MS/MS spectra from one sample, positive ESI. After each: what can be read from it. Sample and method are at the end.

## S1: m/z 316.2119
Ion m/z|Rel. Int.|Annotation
56.0860|2.6|
61.9785|3.0|
102.0914|100.0|C5H12NO+
123.1169|22.0|C9H15+
128.1072|3.5|
316.2123|23.0|precursor
Annotation: Ion C16H30NO5+, likely [M+H]+ of C16H29NO5; structure open. A better scan would help confirm this. Confidence 0.84. tR 2.0 min.
Candidates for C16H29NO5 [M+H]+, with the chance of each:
COC(=O)CCC(=O)OCCN1C(C)(C)CC(O)CC1(C)C (0.09)
CC1(C)CC(OC(=O)CCCC(=O)O)CC(C)(C)N1CCO (in silico) (0.03)
none of these (0.88)

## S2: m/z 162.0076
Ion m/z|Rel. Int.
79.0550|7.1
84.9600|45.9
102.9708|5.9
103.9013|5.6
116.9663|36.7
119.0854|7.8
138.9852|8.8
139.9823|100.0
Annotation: Reads as inorganic or metal-containing ion. Confidence 0.80. tR 2.0 min.

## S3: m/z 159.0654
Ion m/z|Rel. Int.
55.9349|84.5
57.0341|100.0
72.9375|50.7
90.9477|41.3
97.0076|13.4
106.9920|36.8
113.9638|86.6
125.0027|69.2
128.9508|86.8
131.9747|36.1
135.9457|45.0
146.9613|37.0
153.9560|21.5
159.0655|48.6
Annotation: Tentative composition C7H11O4+. A better scan would help confirm this. Some main peaks are unassigned, so the spectrum may be mixed. tR 2.1 min.

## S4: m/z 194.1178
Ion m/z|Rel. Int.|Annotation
58.0657|20.6|C3H8N+
84.9598|2.7|
107.0491|4.2|C7H7O+ loss of C4H9NO
135.0441|64.3|C8H7O2+ loss of C3H9N
136.0476|2.4|
194.1177|100.0|precursor
Annotation: Tentatively (4-carboxyphenyl)methyl-trimethylazanium, C[N+](C)(C)Cc1ccc(C(=O)O)cc1 (C11H16NO2, [M]+). Confidence 0.58. tR 2.1 min.
Candidates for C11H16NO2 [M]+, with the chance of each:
(4-carboxyphenyl)methyl-trimethylazanium, C[N+](C)(C)Cc1ccc(C(=O)O)cc1 (0.58)
(3-carboxyphenyl)methyl-trimethylazanium, C[N+](C)(C)Cc1cccc(C(=O)O)c1 (0.06)
none of these (0.36)

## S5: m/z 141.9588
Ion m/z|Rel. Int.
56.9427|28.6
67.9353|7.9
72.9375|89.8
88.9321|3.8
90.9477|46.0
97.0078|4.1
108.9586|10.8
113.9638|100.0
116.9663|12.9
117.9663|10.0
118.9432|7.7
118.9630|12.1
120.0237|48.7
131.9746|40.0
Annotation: Reads as inorganic or metal-containing ion. Confidence 0.80. tR 2.1 min.

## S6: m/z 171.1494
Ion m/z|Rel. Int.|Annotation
55.0548|4.9|C4H7+
59.9568|2.8|
62.9068|2.7|
66.9180|3.4|
72.0447|66.9|C3H6NO+ loss of C6H13N
83.0859|17.2|C6H11+ loss of C3H8N2O
89.0710|89.0|C3H9N2O+ loss of C6H10
89.9400|5.3|
95.9516|3.2|
97.0080|3.2|
125.9612|3.9|
130.9666|14.8|
148.9772|40.2|
171.1494|100.0|precursor
Annotation: Ion C9H19N2O+, likely [M+H]+ of C9H18N2O; structure open. Confidence 0.88. tR 2.1 min.
Candidates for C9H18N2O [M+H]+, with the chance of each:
3-Cyclohexyl-1,1-dimethylurea, CN(C)C(=O)NC1CCCCC1 (0.49)
none of these (0.51)

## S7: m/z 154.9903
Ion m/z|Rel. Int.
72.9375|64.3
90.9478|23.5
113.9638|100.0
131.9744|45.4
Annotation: Reads as inorganic or metal-containing ion. Confidence 0.80. tR 2.1 min.

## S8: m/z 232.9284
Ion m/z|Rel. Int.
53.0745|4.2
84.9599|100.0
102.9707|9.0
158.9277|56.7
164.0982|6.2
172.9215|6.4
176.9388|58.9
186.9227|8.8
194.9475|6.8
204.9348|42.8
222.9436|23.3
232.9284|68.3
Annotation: Reads as inorganic or metal-containing ion. Confidence 0.80. tR 2.1 min.

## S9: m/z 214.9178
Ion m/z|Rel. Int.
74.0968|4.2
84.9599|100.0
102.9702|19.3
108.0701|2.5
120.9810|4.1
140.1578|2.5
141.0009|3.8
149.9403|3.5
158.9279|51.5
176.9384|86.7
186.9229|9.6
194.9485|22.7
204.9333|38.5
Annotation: Reads as inorganic or metal-containing ion. Confidence 0.80. tR 2.2 min.

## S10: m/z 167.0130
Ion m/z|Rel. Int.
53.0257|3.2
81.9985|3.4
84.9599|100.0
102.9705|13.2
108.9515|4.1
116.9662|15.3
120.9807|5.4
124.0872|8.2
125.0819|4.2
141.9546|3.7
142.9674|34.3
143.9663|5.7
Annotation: Reads as inorganic or metal-containing ion. A better scan would help confirm this. Confidence 0.78. tR 2.2 min.

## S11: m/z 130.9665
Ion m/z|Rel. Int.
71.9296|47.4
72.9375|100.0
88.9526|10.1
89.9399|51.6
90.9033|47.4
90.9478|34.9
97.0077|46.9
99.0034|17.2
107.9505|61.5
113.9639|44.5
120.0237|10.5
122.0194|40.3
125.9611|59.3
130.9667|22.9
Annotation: Probably not a sample metabolite as such: iron adduct ion, FeC2H5NO2+. Confidence 0.97. tR 2.3 min.

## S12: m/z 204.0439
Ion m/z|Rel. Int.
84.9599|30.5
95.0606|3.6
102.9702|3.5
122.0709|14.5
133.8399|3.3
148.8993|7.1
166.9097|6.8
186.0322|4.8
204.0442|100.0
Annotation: Composition C6H10N3O3S+; not identified further. Another ion of the same compound would help confirm this. tR 2.3 min.

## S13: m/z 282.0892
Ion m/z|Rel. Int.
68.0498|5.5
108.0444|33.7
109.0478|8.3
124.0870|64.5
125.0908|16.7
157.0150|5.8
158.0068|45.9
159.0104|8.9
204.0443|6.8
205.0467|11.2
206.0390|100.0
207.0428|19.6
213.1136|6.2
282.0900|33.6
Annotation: Formula: undetermined. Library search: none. tR 2.4 min.

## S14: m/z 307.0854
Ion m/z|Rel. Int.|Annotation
65.0391|3.4|C5H5+
93.0335|6.1|C6H5O+
108.0444|3.2|C6H6NO+
120.0444|8.2|C7H6NO+ (*c1ccc(NC=O)cc1)
122.0713|3.2|C6H8N3+ (*Nc1nc(C)cc(C)n1)
123.0793|13.8|C6H9N3+•
124.0871|35.3|C6H10N3+ (*Nc1nc(C)cc(C)n1)
136.0394|11.5|C7H6NO2+
138.0550|2.4|C7H8NO2+
148.0505|6.5|C7H6N3O+
184.0063|24.9|C7H6NO3S+ (*S(=O)(=O)c1ccc(NC=O)cc1)
204.0439|41.5|C6H10N3O3S+
241.1084|15.1|C13H13N4O+ loss of H2O2S
307.0856|100.0|precursor
Annotation: [M+H]+ of C13H14N4O3S, probably Cc1cc(C)nc(NS(=O)(=O)c2ccc(NC=O)cc2)n1. Likely class: Benzene and substituted derivatives. Confidence 0.73. tR 2.4 min.
Candidates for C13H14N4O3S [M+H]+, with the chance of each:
Cc1cc(C)nc(NS(=O)(=O)c2ccc(NC=O)cc2)n1 (0.73)
none of these (0.27)

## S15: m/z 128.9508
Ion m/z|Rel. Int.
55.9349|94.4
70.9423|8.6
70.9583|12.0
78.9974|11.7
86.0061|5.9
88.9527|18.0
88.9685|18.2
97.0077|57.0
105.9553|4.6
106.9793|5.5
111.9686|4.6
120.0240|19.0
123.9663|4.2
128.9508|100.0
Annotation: Reads as inorganic or metal-containing ion. Confidence 0.80. tR 2.5 min.

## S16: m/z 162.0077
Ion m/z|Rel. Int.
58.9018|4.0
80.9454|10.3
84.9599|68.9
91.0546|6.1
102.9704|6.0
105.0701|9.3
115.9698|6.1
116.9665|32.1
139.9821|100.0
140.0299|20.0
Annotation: Reads as inorganic or metal-containing ion. Confidence 0.80. tR 2.5 min.

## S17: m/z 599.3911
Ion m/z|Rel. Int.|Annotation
84.0809|44.8|C5H10N+
102.0916|8.6|C5H12NO+
123.1173|28.5|C9H15+
159.0658|19.3|C7H11O4+
166.1598|8.5|C11H20N+
184.1697|100.0|C11H22NO+
185.1734|6.1|
202.1076|9.3|C9H16NO4+
216.1235|79.2|C10H18NO4+
245.1521|5.0|
285.1810|5.8|C14H25N2O4+
298.2011|25.6|C16H28NO4+
302.1969|6.8|C15H28NO5+
599.3898|33.5|precursor
Annotation: Tentative composition C31H55N2O9+. Confidence 0.67. tR 2.5 min.

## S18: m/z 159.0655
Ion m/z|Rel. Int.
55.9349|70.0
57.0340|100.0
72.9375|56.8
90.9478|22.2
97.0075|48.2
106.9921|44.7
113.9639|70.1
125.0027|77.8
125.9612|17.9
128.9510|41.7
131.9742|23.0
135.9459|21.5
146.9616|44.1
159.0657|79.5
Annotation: Tentative composition C7H11O4+. A better scan would help confirm this. Some main peaks are unassigned, so the spectrum may be mixed. tR 2.6 min.

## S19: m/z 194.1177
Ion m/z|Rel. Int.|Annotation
58.0656|18.8|C3H8N+
107.0492|3.2|C7H7O+ loss of C4H9NO
135.0442|61.0|C8H7O2+ loss of C3H9N
136.0477|2.6|
194.1177|100.0|precursor
Annotation: Tentatively (4-carboxyphenyl)methyl-trimethylazanium, C[N+](C)(C)Cc1ccc(C(=O)O)cc1 (C11H16NO2, [M]+). Confidence 0.58. tR 2.6 min.
Candidates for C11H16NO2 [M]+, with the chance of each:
(4-carboxyphenyl)methyl-trimethylazanium, C[N+](C)(C)Cc1ccc(C(=O)O)cc1 (0.58)
(3-carboxyphenyl)methyl-trimethylazanium, C[N+](C)(C)Cc1cccc(C(=O)O)c1 (0.06)
none of these (0.36)

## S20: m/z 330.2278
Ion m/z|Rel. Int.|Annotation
56.2005|5.2|
64.1805|5.0|
68.4834|5.7|
112.2151|5.3|
116.1072|100.0|C6H14NO+
123.1168|22.8|C9H15+
163.5456|5.9|
205.4734|5.7|
330.2278|29.0|precursor
Annotation: Tentative composition C17H32NO5+. A better scan would help confirm this. Confidence 0.84. tR 2.6 min.

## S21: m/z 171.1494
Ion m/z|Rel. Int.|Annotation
55.0550|2.2|
72.0447|61.3|C3H6NO+ loss of C6H13N
83.0859|19.5|C6H11+ loss of C3H8N2O
89.0711|91.1|C3H9N2O+ loss of C6H10
89.9401|3.7|
107.9506|4.8|
109.1010|3.2|
125.9613|4.8|
130.9666|16.4|
147.9459|2.8|
148.0186|4.4|
148.9773|46.5|
171.1494|100.0|precursor
Annotation: Ion C9H19N2O+, likely [M+H]+ of C9H18N2O; structure open. Confidence 0.88. tR 2.6 min.
Candidates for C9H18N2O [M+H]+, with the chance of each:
3-Cyclohexyl-1,1-dimethylurea, CN(C)C(=O)NC1CCCCC1 (0.49)
none of these (0.51)

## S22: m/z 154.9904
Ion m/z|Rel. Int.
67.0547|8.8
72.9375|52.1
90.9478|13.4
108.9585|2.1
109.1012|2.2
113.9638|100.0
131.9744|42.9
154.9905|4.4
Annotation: Reads as inorganic or metal-containing ion. Confidence 0.80. tR 2.6 min.

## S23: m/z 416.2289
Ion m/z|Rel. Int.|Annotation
81.0703|10.0|C6H9+
89.0602|9.4|C4H9O2+
102.0916|11.3|C5H12NO+
123.1171|34.0|C9H15+
145.0504|8.2|C6H9O4+
159.0653|33.1|C7H11O4+
167.8665|7.6|
202.1076|25.1|C9H16NO4+
203.7852|6.8|
216.1230|100.0|C10H18NO4+
416.2279|47.2|precursor
Annotation: Ion C20H34NO8+, likely [M+H]+ of C20H33NO8; structure open. Confidence 0.78. tR 2.6 min.
Candidates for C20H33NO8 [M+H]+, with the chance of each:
COC(=O)CCC(=O)OCCN1C(C)(C)CC(OC(=O)CCC(=O)O)CC1(C)C (in silico) (0.13)
none of these (0.87)

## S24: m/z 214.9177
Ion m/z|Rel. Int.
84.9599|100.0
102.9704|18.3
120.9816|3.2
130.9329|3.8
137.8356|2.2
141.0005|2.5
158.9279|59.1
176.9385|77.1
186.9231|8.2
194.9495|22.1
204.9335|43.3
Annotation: Reads as inorganic or metal-containing ion. Confidence 0.80. tR 2.7 min.

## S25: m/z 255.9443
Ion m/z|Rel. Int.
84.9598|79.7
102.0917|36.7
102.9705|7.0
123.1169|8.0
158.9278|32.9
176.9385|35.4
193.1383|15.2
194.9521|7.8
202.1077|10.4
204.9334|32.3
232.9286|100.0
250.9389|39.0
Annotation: Reads as inorganic or metal-containing ion. Confidence 0.80. tR 2.7 min.

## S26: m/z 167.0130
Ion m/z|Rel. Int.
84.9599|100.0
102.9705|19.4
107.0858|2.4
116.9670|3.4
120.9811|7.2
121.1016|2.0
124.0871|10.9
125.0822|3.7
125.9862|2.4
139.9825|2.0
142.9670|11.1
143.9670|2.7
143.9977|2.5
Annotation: Probably not a sample metabolite as such: calcium adduct ion, CaC5H7N2O2+. Confidence 0.86. tR 2.7 min.

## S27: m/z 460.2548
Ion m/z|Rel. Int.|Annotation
56.9128|4.2|
81.0701|6.5|C6H9+
84.0811|8.3|C5H10N+
89.0598|9.4|C4H9O2+
90.8794|4.4|
97.1039|4.9|
123.1170|31.2|C9H15+
159.0649|26.9|C7H11O4+
216.1233|100.0|C10H18NO4+
246.1335|8.6|C11H20NO5+
460.2529|27.9|precursor
Annotation: Tentative composition C22H38NO9+. Confidence 0.75. tR 2.7 min.

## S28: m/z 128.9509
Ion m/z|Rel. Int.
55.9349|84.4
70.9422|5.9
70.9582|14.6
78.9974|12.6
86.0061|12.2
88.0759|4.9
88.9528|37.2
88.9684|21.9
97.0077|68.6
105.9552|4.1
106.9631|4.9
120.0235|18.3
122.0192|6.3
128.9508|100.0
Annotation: Reads as inorganic or metal-containing ion. Confidence 0.80. tR 3.0 min.

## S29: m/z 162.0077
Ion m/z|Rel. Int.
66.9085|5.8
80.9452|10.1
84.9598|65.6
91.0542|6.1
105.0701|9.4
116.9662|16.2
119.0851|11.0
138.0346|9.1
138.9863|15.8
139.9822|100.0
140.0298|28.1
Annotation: Reads as inorganic or metal-containing ion. Confidence 0.80. tR 3.0 min.

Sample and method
Acquired on: Q Exactive
Sample: run type: blank
Study: SEED - Saliva Dataset
